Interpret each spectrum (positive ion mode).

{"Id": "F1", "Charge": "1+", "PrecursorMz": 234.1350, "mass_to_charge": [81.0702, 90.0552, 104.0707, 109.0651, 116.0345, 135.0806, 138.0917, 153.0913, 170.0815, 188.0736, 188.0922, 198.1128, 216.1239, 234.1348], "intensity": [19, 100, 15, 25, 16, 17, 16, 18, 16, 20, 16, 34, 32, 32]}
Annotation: Likely formula C10H19NO5 ([M+H]+, ion C10H20NO5+). (p = 0.93). tR 74 s.
Peaks: 81.0702: C6H9+; 90.0552: C3H8NO2+; 104.0707: C4H10NO2+; 109.0651: C7H9O+; 116.0345: C4H6NO3+; 135.0806: C9H11O+; 138.0917: C8H12NO+; 153.0913: C9H13O2+; 170.0815: C8H12NO3+; 188.0922: C8H14NO4+; 198.1128: C10H16NO3+; 216.1239: C10H18NO4+; 234.1348: C10H20NO5+ (precursor)
Structure candidates for C10H19NO5 [M+H]+, most likely first: CC(O)C(C)(C)C(O)C(=O)NCCC(=O)O, p=22%; CC(C)(CCO)C(O)C(=O)NCCC(=O)O, p=9%; not listed, p=69%

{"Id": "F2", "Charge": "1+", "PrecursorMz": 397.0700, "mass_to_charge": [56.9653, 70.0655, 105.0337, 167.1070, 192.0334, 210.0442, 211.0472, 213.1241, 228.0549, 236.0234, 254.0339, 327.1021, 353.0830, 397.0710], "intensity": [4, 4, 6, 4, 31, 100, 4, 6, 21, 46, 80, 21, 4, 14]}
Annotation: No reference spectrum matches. Tentative formulas, best first: C16H17N2O8S+ 0.80. Top candidate: [M+H]+ of C16H16N2O8S. Assuming C16H17N2O8S+: assigned ions: 254.0339 C7H12NO7S+, 236.0234 C7H10NO6S+, 210.0442 C6H12NO5S+, 192.0334 C6H10NO4S+, 105.0337 C7H5O+, 70.0655 C4H8N+. tR 79 s.

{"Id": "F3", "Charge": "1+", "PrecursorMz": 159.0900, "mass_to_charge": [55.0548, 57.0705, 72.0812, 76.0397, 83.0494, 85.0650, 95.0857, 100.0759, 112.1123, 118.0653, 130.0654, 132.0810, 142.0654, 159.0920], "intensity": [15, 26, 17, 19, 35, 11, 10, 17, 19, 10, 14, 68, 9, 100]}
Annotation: Likely formula C10H10N2 ([M+H]+, ion C10H11N2+). tR 72 s.

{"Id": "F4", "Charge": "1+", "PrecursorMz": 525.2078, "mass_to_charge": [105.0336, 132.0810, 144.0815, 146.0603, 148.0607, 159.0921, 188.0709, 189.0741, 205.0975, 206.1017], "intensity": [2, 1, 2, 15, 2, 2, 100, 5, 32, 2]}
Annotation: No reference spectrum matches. Tentative formulas, best first: C24H33N2O11+ 0.49. tR 73 s.

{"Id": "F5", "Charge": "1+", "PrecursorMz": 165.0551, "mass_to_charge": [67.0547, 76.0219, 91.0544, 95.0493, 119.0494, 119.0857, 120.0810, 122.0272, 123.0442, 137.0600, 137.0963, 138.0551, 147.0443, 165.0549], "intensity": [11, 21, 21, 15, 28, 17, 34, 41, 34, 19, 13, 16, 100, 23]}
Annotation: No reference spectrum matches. No confident formula. Losses from the precursor: H2O to 147.0443, C2H2O to 123.0442, CH2O2 to 119.0494, C2H2O3 to 91.0544. Fragments with one fitting formula: 123.0442 C7H7O2+, 95.0493 C6H7O+, 91.0544 C7H7+, 67.0547 C5H7+. Possible markers: 91.0544 (benzyl or tropylium). tR 77 s.

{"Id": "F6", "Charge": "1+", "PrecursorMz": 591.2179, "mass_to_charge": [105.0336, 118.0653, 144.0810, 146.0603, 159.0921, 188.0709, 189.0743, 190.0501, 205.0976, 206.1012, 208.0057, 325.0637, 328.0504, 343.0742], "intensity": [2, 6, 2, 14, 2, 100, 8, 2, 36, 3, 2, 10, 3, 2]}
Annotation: Ion formula probably C28H35N2O12+. (p = 0.54). tR 81 s.
Peaks: 118.0653: C8H8N+; 146.0603: C9H8NO+; 188.0709: C11H10NO2+; 205.0976: C11H13N2O2+

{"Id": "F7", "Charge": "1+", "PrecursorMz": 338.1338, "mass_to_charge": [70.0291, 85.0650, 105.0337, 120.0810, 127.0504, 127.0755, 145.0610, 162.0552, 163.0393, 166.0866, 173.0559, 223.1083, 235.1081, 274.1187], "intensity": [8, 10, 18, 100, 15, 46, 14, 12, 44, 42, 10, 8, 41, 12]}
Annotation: Tentatively Asp-Gly-Phe, NC(CC(=O)O)C(=O)NCC(=O)NC(Cc1ccccc1)C(=O)O or a related isomer (C15H19N3O6, [M+H]+). (p = 0.51). tR 74 s.
Peaks: 70.0291: C3H4NO+; 85.0650: C5H9O+; 105.0337: C7H5O+; 120.0810: C8H10N+; 127.0504: C5H7N2O2+; 127.0755: C7H11O2+; 145.0610: C5H9N2O3+; 162.0552: C9H8NO2+; 163.0393: C9H7O3+; 166.0866: C9H12NO2+; 173.0559: C6H9N2O4+; 223.1083: C11H15N2O3+; 235.1081: C12H15N2O3+; 274.1187: C14H16N3O3+
Structure candidates for C15H19N3O6 [M+H]+, most likely first: Asp-Gly-Phe, NC(CC(=O)O)C(=O)NCC(=O)NC(Cc1ccccc1)C(=O)O, p=22%; not listed, p=78%

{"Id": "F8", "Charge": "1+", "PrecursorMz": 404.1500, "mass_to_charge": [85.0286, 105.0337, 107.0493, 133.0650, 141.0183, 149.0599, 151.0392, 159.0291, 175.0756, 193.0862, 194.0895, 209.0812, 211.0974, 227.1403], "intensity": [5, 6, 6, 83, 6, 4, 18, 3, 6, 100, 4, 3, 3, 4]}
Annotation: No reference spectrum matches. No confident formula. Fragments with one fitting formula: 107.0493 C7H7O+, 85.0286 C4H5O2+. tR 75 s.

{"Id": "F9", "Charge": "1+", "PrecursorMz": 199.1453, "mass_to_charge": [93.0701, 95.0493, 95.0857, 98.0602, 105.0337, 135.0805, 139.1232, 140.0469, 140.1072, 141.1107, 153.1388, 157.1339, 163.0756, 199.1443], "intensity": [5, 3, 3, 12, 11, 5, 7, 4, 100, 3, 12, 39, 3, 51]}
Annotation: Likely formula C10H18N2O2 ([M+H]+, ion C10H19N2O2+). (p = 0.85). tR 75 s.
Peaks: 93.0701: C7H9+; 98.0602: C5H8NO+; 105.0337: C7H5O+; 135.0805: C9H11O+; 139.1232: C8H15N2+; 140.1072: C8H14NO+; 153.1388: C9H17N2+; 157.1339: C8H17N2O+; 199.1443: C10H19N2O2+ (precursor)

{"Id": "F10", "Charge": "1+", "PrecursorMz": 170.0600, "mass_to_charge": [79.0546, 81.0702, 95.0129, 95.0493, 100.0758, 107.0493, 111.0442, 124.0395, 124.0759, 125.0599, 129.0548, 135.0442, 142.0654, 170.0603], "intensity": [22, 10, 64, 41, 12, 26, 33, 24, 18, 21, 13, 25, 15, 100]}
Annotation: Ion formula probably C11H8NO+. tR 74 s.

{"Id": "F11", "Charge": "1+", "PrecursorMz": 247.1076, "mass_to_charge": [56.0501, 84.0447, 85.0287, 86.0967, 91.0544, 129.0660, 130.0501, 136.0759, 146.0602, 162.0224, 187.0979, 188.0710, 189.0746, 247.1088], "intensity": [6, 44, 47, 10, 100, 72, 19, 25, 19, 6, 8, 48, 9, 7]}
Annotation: [M+H]+ of C13H14N2O3; best candidate, uncertain: Antineoplaston A10, O=C1CCC(NC(=O)Cc2ccccc2)C(=O)N1. Class: Carboxylic acids and derivatives. (p = 0.53). tR 76 s.
Peaks: 56.0501: C3H6N+; 84.0447: C4H6NO+; 85.0287: C4H5O2+; 91.0544: C7H7+; 129.0660: C5H9N2O2+; 130.0501: C5H8NO3+; 136.0759: C8H10NO+; 146.0602: C9H8NO+; 188.0710: C11H10NO2+; 247.1088: C13H15N2O3+ (precursor)
Structure candidates, most likely first: Antineoplaston A10, O=C1CCC(NC(=O)Cc2ccccc2)C(=O)N1 as [M+H]+, p=53%; Phenylacetylglutamine, NC(=O)CCC(NC(=O)Cc1ccccc1)C(=O)O as [M+H-H2O]+, p=41%; not listed, p=6%

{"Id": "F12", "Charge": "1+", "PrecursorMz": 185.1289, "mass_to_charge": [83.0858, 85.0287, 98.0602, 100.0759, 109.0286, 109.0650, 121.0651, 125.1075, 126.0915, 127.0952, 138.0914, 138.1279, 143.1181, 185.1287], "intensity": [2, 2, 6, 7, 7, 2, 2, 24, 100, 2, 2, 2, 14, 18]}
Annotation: [M+H]+ of C9H16N2O2; best candidate, uncertain: N-[3-(2-oxopyrrolidin-1-yl)propyl]acetamide, CC(=O)NCCCN1CCCC1=O. (p = 0.53). tR 80 s.
Peaks: 98.0602: C5H8NO+; 100.0759: C5H10NO+; 125.1075: C7H13N2+; 126.0915: C7H12NO+; 143.1181: C7H15N2O+; 185.1287: C9H17N2O2+ (precursor)
Structure candidates for C9H16N2O2 [M+H]+, most likely first: N-[3-(2-oxopyrrolidin-1-yl)propyl]acetamide, CC(=O)NCCCN1CCCC1=O, p=53%; not listed, p=47%

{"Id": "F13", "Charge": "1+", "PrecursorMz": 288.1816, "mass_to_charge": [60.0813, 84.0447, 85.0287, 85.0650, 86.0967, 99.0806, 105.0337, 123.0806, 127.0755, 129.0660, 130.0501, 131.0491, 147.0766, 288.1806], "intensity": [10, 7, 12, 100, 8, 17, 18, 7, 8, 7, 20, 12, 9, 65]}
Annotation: Tentatively the lipid CAR 7:1;O (C14H25NO5, [M+H]+). (p = 0.76). tR 81 s.
Peaks: 60.0813: C3H10N+; 84.0447: C4H6NO+; 85.0287: C4H5O2+; 85.0650: C5H9O+; 86.0967: C5H12N+; 99.0806: C6H11O+; 105.0337: C7H5O+; 123.0806: C8H11O+; 127.0755: C7H11O2+; 130.0501: C5H8NO3+; 131.0491: C9H7O+; 288.1806: C14H26NO5+ (precursor)

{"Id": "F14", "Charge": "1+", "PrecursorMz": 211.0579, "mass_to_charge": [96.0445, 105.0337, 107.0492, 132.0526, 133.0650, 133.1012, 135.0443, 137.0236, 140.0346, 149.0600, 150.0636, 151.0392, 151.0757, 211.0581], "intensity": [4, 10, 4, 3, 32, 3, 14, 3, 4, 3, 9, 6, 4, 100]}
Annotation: Ion formula probably C8H12NaO5+. tR 75 s.

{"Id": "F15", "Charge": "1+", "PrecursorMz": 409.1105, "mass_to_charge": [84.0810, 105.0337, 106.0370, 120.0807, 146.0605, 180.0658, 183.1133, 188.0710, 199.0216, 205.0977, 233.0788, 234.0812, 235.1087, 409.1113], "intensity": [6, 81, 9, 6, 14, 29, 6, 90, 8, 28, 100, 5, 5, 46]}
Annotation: Likely formula C17H22O10 ([M+Na]+, ion C17H22NaO10+). A better scan would help confirm this. (p = 0.77). tR 80 s.
Peaks: 105.0337: C7H5O+; 199.0216: C6H8NaO6+; 233.0788: C11H14NaO4+; 235.1087: C15H16NaO+; 409.1113: C17H22NaO10+ (precursor)

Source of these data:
Organism: Homo sapiens
Instrument: Q Exactive
Study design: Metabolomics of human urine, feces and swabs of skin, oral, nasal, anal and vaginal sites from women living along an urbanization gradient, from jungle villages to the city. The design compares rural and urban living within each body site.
Clinical group: healthy
Method: C18 positive ESI, Q Exactive
Material: urine
Extract: methanol
Title: Amerindians UrbanizationGradient
